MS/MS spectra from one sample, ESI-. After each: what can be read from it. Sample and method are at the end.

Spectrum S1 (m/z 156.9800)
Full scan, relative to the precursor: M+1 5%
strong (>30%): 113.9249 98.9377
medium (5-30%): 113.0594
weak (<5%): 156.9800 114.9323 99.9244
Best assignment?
Likely inorganic or metal-containing ion. Retention time: 2353 s. CE 21.5.

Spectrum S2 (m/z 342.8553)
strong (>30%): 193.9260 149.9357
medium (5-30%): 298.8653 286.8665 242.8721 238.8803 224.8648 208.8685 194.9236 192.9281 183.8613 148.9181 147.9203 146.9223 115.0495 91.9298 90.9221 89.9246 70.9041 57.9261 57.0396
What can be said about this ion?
Likely inorganic or metal-containing ion. Retention time: 2352 s. CE 21.5.

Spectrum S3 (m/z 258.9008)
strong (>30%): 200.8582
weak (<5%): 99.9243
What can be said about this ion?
Likely inorganic or metal-containing ion. This scan alone may not settle the call. Retention time: 2353 s. CE 21.5.

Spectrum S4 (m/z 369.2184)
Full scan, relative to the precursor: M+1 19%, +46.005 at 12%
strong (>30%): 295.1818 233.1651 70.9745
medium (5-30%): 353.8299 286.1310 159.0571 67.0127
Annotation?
Best ion formula, uncertain: C22H29N2O3-. This scan alone may not settle the call. Retention time: 2353 s. CE 21.5.

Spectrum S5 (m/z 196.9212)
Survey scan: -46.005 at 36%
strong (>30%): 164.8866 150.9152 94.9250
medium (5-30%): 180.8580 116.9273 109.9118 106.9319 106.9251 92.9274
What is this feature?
Likely inorganic or metal-containing ion. This scan alone may not settle the call. Retention time: 2353 s. CE 21.5.

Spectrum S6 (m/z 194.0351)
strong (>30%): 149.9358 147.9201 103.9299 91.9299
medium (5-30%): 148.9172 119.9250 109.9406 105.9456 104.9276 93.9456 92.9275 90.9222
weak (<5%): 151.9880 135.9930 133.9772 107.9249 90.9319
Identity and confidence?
Likely inorganic or metal-containing ion. The spectrum may be mixed. Retention time: 2355 s. CE 21.5.

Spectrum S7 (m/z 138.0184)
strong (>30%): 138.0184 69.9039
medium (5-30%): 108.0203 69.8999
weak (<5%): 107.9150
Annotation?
Likely inorganic or metal-containing ion. Retention time: 2355 s. CE 21.5.

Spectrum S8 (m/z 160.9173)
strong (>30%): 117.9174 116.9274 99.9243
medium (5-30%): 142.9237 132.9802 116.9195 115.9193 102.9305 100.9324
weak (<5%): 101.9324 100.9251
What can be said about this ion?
Likely inorganic or metal-containing ion. The spectrum may be mixed. Retention time: 2352 s. CE 21.5.

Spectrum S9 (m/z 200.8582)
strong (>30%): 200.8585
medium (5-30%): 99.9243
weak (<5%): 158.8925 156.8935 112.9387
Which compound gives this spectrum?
Likely inorganic or metal-containing ion. Retention time: 2353 s. CE 21.5.

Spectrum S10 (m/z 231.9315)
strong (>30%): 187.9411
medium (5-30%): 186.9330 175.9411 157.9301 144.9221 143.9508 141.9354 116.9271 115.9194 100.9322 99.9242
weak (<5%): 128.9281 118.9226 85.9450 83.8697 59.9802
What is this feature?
Likely inorganic or metal-containing ion. Retention time: 2351 s. CE 21.5.

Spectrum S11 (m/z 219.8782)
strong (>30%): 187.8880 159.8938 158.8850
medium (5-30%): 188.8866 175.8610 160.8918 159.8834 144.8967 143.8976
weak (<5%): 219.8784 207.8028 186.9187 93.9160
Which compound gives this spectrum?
Likely inorganic or metal-containing ion. Retention time: 2354 s. CE 21.5.

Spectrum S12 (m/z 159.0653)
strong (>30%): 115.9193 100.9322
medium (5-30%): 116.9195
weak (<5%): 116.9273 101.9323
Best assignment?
Likely inorganic or metal-containing ion. The spectrum may be mixed. Retention time: 2352 s. CE 21.5.

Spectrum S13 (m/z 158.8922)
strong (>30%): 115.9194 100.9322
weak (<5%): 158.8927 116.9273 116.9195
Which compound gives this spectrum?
Likely inorganic or metal-containing ion. The spectrum may be mixed. Retention time: 2352 s. CE 21.5.

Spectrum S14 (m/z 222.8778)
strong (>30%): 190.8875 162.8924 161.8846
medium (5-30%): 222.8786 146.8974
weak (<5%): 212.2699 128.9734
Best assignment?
Likely inorganic or metal-containing ion. Retention time: 2354 s. CE 21.5.

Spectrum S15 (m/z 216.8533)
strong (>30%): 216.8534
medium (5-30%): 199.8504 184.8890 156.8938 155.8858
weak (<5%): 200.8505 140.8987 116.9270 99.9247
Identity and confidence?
Likely inorganic or metal-containing ion. Retention time: 2353 s. CE 21.5.

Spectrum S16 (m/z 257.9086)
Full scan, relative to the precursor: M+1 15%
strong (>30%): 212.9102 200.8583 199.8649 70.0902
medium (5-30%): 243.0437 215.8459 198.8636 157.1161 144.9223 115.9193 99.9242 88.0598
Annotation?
Likely inorganic or metal-containing ion. Retention time: 2355 s. CE 21.5.

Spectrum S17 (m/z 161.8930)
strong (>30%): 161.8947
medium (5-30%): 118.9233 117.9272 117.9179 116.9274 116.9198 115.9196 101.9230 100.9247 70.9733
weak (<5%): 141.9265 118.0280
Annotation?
Likely inorganic or metal-containing ion. The spectrum may be mixed. Retention time: 2355 s. CE 21.5.

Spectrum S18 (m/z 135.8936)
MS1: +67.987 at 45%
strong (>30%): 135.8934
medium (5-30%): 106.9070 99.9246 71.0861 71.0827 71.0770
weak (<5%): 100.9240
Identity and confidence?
Likely inorganic or metal-containing ion. This scan alone may not settle the call. Retention time: 2354 s. CE 21.5.

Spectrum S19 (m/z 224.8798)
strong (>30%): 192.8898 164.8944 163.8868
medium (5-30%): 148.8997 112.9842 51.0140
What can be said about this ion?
Likely inorganic or metal-containing ion. Retention time: 2355 s. CE 21.5.

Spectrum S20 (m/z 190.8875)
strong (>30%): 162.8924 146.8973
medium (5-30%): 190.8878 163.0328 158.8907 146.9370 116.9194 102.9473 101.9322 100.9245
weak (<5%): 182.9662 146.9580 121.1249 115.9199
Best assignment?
Likely inorganic or metal-containing ion. The spectrum may be mixed. Retention time: 2355 s. CE 21.5.

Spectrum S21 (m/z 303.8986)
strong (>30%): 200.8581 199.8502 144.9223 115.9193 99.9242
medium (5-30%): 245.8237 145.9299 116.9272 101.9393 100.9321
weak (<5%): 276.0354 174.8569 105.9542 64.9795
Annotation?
Likely inorganic or metal-containing ion. Retention time: 2354 s. CE 21.5.

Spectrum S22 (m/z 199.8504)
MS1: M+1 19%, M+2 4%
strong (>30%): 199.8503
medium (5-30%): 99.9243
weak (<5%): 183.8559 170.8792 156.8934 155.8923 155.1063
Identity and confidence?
Likely inorganic or metal-containing ion. Retention time: 2354 s. CE 21.5.

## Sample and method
Species: Solanum lycopersicum
Mass spectrometer: Thermo Q Exactive Plus Orbitrap
Preparation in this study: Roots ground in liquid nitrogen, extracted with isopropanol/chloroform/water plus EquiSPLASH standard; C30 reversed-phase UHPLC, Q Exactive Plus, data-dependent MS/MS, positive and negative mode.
Strain: Moneymaker
Method: C30 reversed phase, negative mode
Extract: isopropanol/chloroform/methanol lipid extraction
Material: roots
Treatment: hypoxia (48 h waterlogging)
Data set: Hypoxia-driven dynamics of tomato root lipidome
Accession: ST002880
